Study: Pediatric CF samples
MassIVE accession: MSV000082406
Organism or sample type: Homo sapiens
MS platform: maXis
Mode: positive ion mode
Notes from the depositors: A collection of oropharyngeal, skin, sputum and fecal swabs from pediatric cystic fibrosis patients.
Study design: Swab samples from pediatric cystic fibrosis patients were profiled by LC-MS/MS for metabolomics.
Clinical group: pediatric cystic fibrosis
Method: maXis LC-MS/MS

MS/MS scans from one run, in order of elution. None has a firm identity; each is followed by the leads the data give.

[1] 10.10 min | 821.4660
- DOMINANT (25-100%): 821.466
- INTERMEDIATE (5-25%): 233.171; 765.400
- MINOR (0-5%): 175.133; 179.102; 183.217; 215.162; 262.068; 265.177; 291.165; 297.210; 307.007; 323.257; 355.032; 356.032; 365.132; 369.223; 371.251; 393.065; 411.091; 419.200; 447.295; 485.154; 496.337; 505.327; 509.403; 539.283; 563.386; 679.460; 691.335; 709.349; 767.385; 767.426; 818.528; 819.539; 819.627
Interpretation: Tentative composition C42H70NaO14+. This scan alone may not settle the call.

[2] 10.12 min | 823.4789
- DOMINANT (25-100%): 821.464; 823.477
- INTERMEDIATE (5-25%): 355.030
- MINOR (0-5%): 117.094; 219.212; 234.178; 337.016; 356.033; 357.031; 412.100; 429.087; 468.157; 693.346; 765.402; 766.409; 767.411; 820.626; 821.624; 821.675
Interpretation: Tentative composition C42H72NaO14+. This scan alone may not settle the call.

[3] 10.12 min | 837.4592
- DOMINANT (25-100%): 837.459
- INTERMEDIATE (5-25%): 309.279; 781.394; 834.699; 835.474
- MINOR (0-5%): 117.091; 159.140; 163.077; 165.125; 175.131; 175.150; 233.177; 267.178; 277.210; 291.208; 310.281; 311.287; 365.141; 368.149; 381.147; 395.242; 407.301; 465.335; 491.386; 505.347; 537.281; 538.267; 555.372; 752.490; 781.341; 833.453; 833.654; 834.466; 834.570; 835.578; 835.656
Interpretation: Precursor loses C4H8 to 781.394. Low-mass fragments fit 117.091 C6H13O2+.

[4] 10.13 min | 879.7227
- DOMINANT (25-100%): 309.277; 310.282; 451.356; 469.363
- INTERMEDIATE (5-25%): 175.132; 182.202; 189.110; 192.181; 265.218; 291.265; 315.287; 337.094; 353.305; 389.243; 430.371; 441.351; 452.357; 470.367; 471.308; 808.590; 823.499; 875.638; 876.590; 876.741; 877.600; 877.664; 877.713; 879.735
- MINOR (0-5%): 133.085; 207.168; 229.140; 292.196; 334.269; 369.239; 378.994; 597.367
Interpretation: Tentative composition C58H96NaO4+. This scan alone may not settle the call. Estimated probability 0.82.

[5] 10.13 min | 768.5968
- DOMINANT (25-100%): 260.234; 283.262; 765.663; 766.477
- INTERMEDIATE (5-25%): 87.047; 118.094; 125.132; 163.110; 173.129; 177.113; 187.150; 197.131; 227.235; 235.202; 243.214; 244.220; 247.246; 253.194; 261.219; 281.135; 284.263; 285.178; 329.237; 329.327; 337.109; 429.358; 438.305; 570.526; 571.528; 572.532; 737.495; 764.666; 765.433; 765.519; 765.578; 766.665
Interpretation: Peaks explained: 570.526 C38H68NO2+, 438.305 C21H44NO8+, 283.262 C18H35O2+, 197.131 C15H17+. Tentatively the lipid HexCer 38:3;O3 (C44H81NO9, [M+H]+).

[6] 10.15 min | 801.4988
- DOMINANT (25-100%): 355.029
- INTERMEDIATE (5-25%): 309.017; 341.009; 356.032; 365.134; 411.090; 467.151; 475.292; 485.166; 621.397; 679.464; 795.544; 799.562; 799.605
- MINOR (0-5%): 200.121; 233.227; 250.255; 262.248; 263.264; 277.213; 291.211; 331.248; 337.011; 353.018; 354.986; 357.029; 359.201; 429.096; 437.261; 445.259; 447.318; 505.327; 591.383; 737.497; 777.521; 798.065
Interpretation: Tentative composition C42H73O14+. This scan alone may not settle the call. Estimated probability 0.83.

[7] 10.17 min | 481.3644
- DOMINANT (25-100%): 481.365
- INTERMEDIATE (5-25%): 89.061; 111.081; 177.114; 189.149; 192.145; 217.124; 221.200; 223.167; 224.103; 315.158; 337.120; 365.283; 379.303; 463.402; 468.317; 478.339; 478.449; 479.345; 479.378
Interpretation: Tentative composition C30H50NaO3+. Another ion of the same compound would help confirm this.

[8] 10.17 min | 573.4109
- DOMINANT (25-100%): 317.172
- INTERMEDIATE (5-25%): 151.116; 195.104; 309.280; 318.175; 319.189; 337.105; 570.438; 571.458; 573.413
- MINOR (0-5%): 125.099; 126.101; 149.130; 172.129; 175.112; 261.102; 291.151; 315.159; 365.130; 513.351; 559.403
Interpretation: Tentative composition C33H58NaO6+. This scan alone may not settle the call. Estimated probability 0.79.

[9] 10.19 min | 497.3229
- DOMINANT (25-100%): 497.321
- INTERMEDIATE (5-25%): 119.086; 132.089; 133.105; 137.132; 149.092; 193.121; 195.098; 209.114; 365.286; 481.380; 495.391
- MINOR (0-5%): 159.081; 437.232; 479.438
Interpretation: The ion is C29H46NaO5+. Another ion of the same compound would help confirm this.

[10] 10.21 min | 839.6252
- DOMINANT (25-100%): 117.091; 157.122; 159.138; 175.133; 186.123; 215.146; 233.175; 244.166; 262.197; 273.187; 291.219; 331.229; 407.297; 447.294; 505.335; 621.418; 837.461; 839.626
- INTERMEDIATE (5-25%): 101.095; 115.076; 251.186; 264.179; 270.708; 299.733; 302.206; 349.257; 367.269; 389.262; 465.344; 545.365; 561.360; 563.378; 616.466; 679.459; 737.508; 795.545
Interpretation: Low-mass fragments fit 159.138 C9H19O2+, 157.122 C9H17O2+, 117.091 C6H13O2+.

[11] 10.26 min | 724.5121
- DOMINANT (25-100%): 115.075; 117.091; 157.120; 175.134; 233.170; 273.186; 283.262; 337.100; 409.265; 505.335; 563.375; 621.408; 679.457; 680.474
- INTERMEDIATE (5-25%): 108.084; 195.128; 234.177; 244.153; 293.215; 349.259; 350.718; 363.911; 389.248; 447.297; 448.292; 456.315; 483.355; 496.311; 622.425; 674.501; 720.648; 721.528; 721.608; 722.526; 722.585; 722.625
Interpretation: Low-mass fragments fit 117.091 C6H13O2+, 115.075 C6H11O2+.

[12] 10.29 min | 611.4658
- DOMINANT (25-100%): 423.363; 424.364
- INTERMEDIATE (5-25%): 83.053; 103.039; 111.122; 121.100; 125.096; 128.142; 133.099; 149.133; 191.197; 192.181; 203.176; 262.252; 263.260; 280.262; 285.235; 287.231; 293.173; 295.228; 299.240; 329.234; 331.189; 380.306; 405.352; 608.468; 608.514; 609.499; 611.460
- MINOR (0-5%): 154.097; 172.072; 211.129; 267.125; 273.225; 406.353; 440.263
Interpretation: Tentative composition C39H63O5+. This scan alone may not settle the call.

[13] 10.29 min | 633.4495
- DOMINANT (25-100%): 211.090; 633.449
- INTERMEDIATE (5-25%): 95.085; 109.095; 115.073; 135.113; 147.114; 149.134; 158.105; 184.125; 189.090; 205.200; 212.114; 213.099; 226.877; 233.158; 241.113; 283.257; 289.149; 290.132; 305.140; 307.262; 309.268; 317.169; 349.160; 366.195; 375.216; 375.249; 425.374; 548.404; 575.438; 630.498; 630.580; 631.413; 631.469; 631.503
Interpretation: Tentative composition C39H62NaO5+. Another ion of the same compound would help confirm this.

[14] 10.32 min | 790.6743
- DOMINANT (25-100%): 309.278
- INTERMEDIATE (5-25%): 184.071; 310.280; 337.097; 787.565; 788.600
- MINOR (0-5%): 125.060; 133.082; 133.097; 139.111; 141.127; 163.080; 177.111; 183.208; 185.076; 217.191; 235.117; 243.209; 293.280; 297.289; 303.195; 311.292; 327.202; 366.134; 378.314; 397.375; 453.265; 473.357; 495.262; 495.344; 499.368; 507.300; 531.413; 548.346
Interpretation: Ion C45H92NO9+, likely [M+NH4]+ of C45H88O9; structure open. This scan alone may not settle the call. Estimated probability 0.74.
Candidates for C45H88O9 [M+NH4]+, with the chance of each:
- CCCCCCCCC=CCCCCCCCC(=O)OCCOCCOCCOCCOCCOCCOCCOCCCCCCCCCCCCC (in silico), p=0.15
- none of these, p=0.85

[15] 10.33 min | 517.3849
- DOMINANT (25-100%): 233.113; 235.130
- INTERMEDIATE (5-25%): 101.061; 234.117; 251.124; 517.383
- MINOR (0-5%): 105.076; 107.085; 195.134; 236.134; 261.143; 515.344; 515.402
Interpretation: Tentative composition C30H54NaO5+. Another ion of the same compound would help confirm this. Estimated probability 0.72.

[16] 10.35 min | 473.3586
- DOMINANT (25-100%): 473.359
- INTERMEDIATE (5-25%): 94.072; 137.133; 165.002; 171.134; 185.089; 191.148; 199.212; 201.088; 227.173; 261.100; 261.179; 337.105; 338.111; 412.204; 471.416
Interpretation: Tentative composition C28H50NaO4+. Another ion of the same compound would help confirm this.
